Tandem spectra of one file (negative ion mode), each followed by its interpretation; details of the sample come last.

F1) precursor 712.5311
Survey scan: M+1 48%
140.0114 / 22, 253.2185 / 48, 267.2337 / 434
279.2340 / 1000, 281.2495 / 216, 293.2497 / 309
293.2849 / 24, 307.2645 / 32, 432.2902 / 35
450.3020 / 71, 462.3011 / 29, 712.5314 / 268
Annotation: Ion formula probably C40H75NO7P-. RT 669 s. Collision energy 25.
Assigned peaks: m/z 253.2185 C16H29O2-; m/z 267.2337 C17H31O2-; m/z 279.2340 C18H31O2-; m/z 281.2495 C18H33O2-; m/z 293.2497 C19H33O2-; m/z 712.5314 precursor

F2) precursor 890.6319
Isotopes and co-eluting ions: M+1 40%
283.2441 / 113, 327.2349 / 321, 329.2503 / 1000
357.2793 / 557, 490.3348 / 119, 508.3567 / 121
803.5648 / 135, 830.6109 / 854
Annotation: Ion C51H89NO9P-, likely [M+HCOO]- of C50H88NO7P; structure open. Class: Glycerophospholipids. This scan alone may not settle the call. Confidence 0.87. RT 670 s. Collision energy 25.
Assigned peaks: m/z 283.2441 C21H31-; m/z 327.2349 C22H31O2-; m/z 329.2503 C22H33O2-; m/z 508.3567 C29H51NO4P-; m/z 803.5648 C50H78NO5P-•; m/z 830.6109 C49H85NO7P- loss of C2H4O2

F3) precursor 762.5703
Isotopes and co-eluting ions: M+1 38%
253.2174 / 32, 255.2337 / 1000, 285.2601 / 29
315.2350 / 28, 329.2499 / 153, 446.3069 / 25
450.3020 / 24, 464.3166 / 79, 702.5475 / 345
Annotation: Ion C41H81NO9P-, likely [M+HCOO]- of C40H80NO7P; structure open. Class: Glycerophospholipids. Confidence 0.90. RT 670 s. Collision energy 25.
Assigned peaks: m/z 255.2337 C16H31O2-; m/z 329.2499 C22H33O2-; m/z 464.3166 C23H47NO6P-; m/z 702.5475 C39H77NO7P- loss of C2H4O2

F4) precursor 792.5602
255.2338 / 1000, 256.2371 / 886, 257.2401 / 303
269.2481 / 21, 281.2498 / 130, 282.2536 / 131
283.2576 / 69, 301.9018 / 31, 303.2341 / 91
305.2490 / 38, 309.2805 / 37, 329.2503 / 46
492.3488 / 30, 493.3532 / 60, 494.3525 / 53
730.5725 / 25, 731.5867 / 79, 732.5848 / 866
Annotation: Ion C45H79NO8P-, likely [M-H]- of C45H80NO8P; structure open. The spectrum may be mixed. RT 671 s. Collision energy 25.

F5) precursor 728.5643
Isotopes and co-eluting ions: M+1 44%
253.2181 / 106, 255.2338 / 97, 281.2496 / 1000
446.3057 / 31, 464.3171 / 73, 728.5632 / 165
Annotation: Ion formula probably C41H79NO7P-. Class: Glycerophospholipids. Confidence 0.66. RT 673 s. Collision energy 25.
Assigned peaks: m/z 253.2181 C16H29O2-; m/z 255.2338 C16H31O2-; m/z 281.2496 C18H33O2-; m/z 464.3171 C23H47NO6P-; m/z 728.5632 precursor

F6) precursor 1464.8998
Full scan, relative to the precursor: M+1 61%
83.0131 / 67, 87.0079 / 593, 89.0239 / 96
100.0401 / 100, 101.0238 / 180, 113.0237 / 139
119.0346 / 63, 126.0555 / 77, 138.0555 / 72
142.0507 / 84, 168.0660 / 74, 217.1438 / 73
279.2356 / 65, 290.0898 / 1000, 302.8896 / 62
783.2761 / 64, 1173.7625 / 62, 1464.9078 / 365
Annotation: Ion C73H130N3O26-, likely [M-H]- of C73H131N3O26; structure open. Confidence 0.73. RT 673 s. Collision energy 25.
Structure candidates for C73H131N3O26 [M-H]-, most likely first: GM2 d18:1/24:1, CCCCCCCCC=CCCCCCCCCCCCCCC(=O)NC(COC1OC(CO)C(OC2OC(CO)C(OC3OC(CO)C(O)C(O)C3NC(C)=O)C(OC3(C(=O)O)CC(O)C(NC(C)=O)C(C(O)C(O)CO)O3)C2O)C(O)C1O)C(O)C=CCCCCCCCCCCCCC (30%); GM2 d20:0/22:2, CCCCCC=CCC=CCCCCCCCCCCCC(=O)NC(COC1OC(CO)C(OC2OC(CO)C(OC3OC(CO)C(O)C(O)C3NC(C)=O)C(OC3(C(=O)O)CC(O)C(NC(C)=O)C(C(O)C(O)CO)O3)C2O)C(O)C1O)C(O)CCCCCCCCCCCCCCCCC (10%); something else (60%)
Assigned peaks: m/z 89.0239 C3H5O3-; m/z 100.0401 C4H6NO2-; m/z 101.0238 C4H5O3-; m/z 113.0237 C3H3N3O2-•; m/z 119.0346 C4H7O4-; m/z 126.0555 C6H8NO2-; m/z 138.0555 C7H8NO2-; m/z 142.0507 C6H8NO3-; m/z 290.0898 C11H16NO8-; m/z 1173.7625 C55H113O25-; m/z 1464.9078 precursor

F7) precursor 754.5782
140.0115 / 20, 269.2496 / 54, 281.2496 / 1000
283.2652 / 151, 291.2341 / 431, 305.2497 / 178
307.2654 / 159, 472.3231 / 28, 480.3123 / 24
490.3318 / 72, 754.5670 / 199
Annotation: Ion C43H81NO7P-, likely [M-H]- of C43H82NO7P; structure open. Class: Glycerophospholipids. Confidence 0.89. The spectrum may be mixed. RT 675 s. Collision energy 25.
Assigned peaks: m/z 269.2496 C17H33O2-; m/z 281.2496 C18H33O2-; m/z 283.2652 C18H35O2-; m/z 291.2341 C19H31O2-; m/z 305.2497 C20H33O2-; m/z 307.2654 C20H35O2-; m/z 490.3318 C25H49NO6P-

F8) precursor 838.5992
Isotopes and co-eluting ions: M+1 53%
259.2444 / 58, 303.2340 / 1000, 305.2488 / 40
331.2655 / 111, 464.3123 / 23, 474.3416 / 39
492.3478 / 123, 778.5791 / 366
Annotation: Ion C47H85NO9P-, likely [M+HCOO]- of C46H84NO7P; structure open. Class: Glycerophospholipids. Confidence 0.92. RT 675 s. Collision energy 25.
Assigned peaks: m/z 259.2444 C19H31-; m/z 303.2340 C20H31O2-; m/z 331.2655 C22H35O2-; m/z 492.3478 C25H51NO6P-; m/z 778.5791 C45H81NO7P- loss of C2H4O2

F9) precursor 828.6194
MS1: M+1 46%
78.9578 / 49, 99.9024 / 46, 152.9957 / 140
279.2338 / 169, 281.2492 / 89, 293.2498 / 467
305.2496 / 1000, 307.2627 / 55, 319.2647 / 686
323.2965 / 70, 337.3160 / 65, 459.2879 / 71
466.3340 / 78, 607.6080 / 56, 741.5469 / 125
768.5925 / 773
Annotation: Ion formula probably C46H87NO9P-. Confidence 0.53. RT 675 s. Collision energy 25.
Assigned peaks: m/z 152.9957 C3H6O5P-; m/z 279.2338 C18H31O2-; m/z 281.2492 C18H33O2-; m/z 293.2498 C19H33O2-; m/z 305.2496 C20H33O2-; m/z 319.2647 C21H35O2-; m/z 323.2965 C21H39O2-; m/z 741.5469 C42H78O8P- loss of C4H9NO; m/z 768.5925 C44H83NO7P- loss of C2H4O2

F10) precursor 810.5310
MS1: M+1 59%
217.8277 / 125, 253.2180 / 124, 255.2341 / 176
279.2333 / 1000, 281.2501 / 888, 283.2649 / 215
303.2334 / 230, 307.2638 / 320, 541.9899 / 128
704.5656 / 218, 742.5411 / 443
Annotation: Ion C44H77NO10P-, likely [M+HCOO]- of C43H76NO8P; structure open. Class: Glycerophospholipids. This scan alone may not settle the call. Confidence 0.89. RT 675 s. Collision energy 25.
Assigned peaks: m/z 253.2180 C16H29O2-; m/z 255.2341 C16H31O2-; m/z 279.2333 C18H31O2-; m/z 281.2501 C18H33O2-; m/z 283.2649 C18H35O2-; m/z 303.2334 C20H31O2-

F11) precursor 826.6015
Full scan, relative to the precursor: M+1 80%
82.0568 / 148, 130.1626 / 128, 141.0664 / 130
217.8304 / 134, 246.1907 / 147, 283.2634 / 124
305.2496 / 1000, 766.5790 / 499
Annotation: Ion C46H85NO9P-, likely [M+HCOO]- of C45H84NO7P; structure open. Class: Glycerophospholipids. This scan alone may not settle the call. Confidence 0.88. RT 677 s. Collision energy 25.
Assigned peaks: m/z 305.2496 C20H33O2-; m/z 766.5790 C44H81NO7P- loss of C2H4O2

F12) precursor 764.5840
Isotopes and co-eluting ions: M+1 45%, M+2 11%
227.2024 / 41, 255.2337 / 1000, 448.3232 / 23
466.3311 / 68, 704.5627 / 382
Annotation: Ion C41H83NO9P-, likely [M+HCOO]- of C40H82NO7P; structure open. Class: Glycerophospholipids. Confidence 0.98. RT 677 s. Collision energy 25.
Assigned peaks: m/z 227.2024 C14H27O2-; m/z 255.2337 C16H31O2-; m/z 466.3311 C23H49NO6P-; m/z 704.5627 C39H79NO7P- loss of C2H4O2

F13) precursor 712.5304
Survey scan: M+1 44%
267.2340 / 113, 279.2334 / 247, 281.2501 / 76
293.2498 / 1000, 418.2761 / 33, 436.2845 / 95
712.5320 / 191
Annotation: Ion formula probably C40H75NO7P-. RT 677 s. Collision energy 25.
Assigned peaks: m/z 267.2340 C17H31O2-; m/z 279.2334 C18H31O2-; m/z 281.2501 C18H33O2-; m/z 293.2498 C19H33O2-; m/z 436.2845 C21H43NO6P-; m/z 712.5320 precursor

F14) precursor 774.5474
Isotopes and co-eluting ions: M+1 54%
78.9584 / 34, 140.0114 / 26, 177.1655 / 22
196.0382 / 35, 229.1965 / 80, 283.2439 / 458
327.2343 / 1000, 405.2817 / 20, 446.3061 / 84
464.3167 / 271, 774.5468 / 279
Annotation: Tentatively the lipid PE O-40:7 (C45H78NO7P, [M-H]-). Confidence 0.57. RT 678 s. Collision energy 25.
Assigned peaks: m/z 229.1965 C17H25-; m/z 283.2439 C21H31-; m/z 327.2343 C22H31O2-; m/z 446.3061 C23H45NO5P-; m/z 464.3167 C23H47NO6P-; m/z 774.5468 precursor

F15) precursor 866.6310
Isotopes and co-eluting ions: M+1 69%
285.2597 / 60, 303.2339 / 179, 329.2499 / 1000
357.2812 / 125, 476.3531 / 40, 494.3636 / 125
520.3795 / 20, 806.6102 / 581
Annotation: Tentatively the lipid PC O-40:5 (C48H88NO7P, [M+HCOO]-). Confidence 0.63. RT 680 s. Collision energy 25.
Assigned peaks: m/z 285.2597 C21H33-; m/z 303.2339 C20H31O2-; m/z 329.2499 C22H33O2-; m/z 357.2812 C24H37O2-; m/z 494.3636 C25H53NO6P-; m/z 806.6102 C47H85NO7P- loss of C2H4O2

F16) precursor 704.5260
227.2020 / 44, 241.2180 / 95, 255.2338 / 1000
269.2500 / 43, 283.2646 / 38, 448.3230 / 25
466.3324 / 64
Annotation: Ion C38H75NO8P-, likely [M-H]- of C38H76NO8P; structure open. Class: Glycerophospholipids. Confidence 0.85. The spectrum may be mixed. RT 680 s. Collision energy 25.
Assigned peaks: m/z 227.2020 C14H27O2-; m/z 241.2180 C15H29O2-; m/z 255.2338 C16H31O2-; m/z 269.2500 C17H33O2-; m/z 466.3324 C23H49NO6P-

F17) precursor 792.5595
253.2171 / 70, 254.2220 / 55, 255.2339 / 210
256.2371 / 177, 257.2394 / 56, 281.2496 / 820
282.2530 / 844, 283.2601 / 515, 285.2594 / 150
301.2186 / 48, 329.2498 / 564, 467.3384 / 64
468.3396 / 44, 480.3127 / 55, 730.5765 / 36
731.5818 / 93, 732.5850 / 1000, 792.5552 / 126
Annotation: Ion formula C45H79NO8P-; adduct and structure open. The spectrum may be mixed. RT 682 s. Collision energy 25.

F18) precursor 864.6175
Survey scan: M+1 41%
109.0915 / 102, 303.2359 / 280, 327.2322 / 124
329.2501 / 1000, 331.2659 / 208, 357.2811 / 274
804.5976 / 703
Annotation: Ion C49H87NO9P-, likely [M+HCOO]- of C48H86NO7P; structure open. Confidence 0.79. RT 682 s. Collision energy 25.
Assigned peaks: m/z 327.2322 C15H36O5P-; m/z 329.2501 C22H33O2-; m/z 331.2659 C22H35O2-; m/z 357.2811 C24H37O2-

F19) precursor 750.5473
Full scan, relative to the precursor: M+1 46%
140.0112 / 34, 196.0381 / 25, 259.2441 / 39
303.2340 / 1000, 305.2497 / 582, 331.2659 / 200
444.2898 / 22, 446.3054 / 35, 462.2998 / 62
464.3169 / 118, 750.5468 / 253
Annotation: Probably PE O-38:5, C43H78NO7P, as [M-H]-. Confidence 0.86. RT 685 s. Collision energy 25.
Assigned peaks: m/z 303.2340 C20H31O2-; m/z 305.2497 C20H33O2-; m/z 331.2659 C22H35O2-; m/z 462.2998 C23H45NO6P-; m/z 464.3169 C23H47NO6P-; m/z 750.5468 precursor

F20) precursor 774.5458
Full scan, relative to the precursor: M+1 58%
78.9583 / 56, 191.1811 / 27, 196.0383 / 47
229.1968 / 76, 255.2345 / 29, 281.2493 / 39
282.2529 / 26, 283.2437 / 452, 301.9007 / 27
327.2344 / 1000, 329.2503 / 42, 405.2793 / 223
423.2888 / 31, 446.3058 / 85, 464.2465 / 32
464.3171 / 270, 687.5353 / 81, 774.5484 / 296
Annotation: Tentatively the lipid PE O-40:7 (C45H78NO7P, [M-H]-). Confidence 0.56. RT 685 s. Collision energy 25.
Assigned peaks: m/z 196.0383 C5H11NO5P-; m/z 229.1968 C17H25-; m/z 283.2437 C21H31-; m/z 327.2344 C22H31O2-; m/z 329.2503 C22H33O2-; m/z 405.2793 C21H42O5P-; m/z 446.3058 C23H45NO5P-; m/z 774.5484 precursor

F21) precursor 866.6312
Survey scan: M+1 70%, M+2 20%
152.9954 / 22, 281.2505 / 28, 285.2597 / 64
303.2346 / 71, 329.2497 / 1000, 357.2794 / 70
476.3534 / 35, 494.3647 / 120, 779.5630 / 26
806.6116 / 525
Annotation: Tentatively the lipid PC O-40:5 (C48H88NO7P, [M+HCOO]-). Confidence 0.63. RT 687 s. Collision energy 25.
Assigned peaks: m/z 285.2597 C21H33-; m/z 303.2346 C20H31O2-; m/z 329.2497 C22H33O2-; m/z 806.6116 C47H85NO7P- loss of C2H4O2

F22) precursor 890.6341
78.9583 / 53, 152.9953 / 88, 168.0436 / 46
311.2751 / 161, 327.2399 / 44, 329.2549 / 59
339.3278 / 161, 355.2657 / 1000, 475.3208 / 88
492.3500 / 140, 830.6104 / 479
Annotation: Tentatively the lipid PC O-42:7 (C50H88NO7P, [M+HCOO]-). This scan alone may not settle the call. Confidence 0.66. RT 687 s. Collision energy 25.
Assigned peaks: m/z 152.9953 C3H6O5P-; m/z 168.0436 C4H11NO4P-; m/z 311.2751 C23H35-; m/z 339.3278 C22H43O2-; m/z 355.2657 C24H35O2-; m/z 475.3208 C25H48O6P-; m/z 492.3500 C32H46NO3-; m/z 830.6104 C49H85NO7P- loss of C2H4O2

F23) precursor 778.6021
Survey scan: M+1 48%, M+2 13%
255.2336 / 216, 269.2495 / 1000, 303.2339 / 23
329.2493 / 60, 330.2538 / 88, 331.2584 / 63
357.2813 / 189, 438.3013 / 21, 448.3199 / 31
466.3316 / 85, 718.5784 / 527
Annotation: Tentatively the lipid PC O-33:0 (C41H84NO7P, [M+HCOO]-). Confidence 0.63. RT 689 s. Collision energy 25.
Assigned peaks: m/z 255.2336 C16H31O2-; m/z 269.2495 C17H33O2-; m/z 329.2493 C22H33O2-; m/z 357.2813 C24H37O2-; m/z 466.3316 C23H49NO6P-; m/z 718.5784 C40H81NO7P- loss of C2H4O2

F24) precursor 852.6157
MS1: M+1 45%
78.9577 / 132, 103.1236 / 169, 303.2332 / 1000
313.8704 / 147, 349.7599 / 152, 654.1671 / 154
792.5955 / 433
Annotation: Ion formula probably C48H87NO9P-. Confidence 0.72. RT 691 s. Collision energy 25.
Assigned peaks: m/z 303.2332 C20H31O2-; m/z 792.5955 C46H83NO7P- loss of C2H4O2

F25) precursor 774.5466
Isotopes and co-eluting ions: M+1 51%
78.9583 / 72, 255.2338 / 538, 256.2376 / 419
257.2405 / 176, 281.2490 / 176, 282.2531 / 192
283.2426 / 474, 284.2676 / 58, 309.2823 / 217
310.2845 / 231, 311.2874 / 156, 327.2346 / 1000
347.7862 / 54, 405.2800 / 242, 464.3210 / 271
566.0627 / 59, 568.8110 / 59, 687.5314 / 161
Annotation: Ion C45H77NO7P-, likely [M-H]- of C45H78NO7P; structure open. RT 692 s. Collision energy 25.

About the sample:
Organism: Homo sapiens
Mass spectrometer: ABI Sciex 6600 TripleTOF
Study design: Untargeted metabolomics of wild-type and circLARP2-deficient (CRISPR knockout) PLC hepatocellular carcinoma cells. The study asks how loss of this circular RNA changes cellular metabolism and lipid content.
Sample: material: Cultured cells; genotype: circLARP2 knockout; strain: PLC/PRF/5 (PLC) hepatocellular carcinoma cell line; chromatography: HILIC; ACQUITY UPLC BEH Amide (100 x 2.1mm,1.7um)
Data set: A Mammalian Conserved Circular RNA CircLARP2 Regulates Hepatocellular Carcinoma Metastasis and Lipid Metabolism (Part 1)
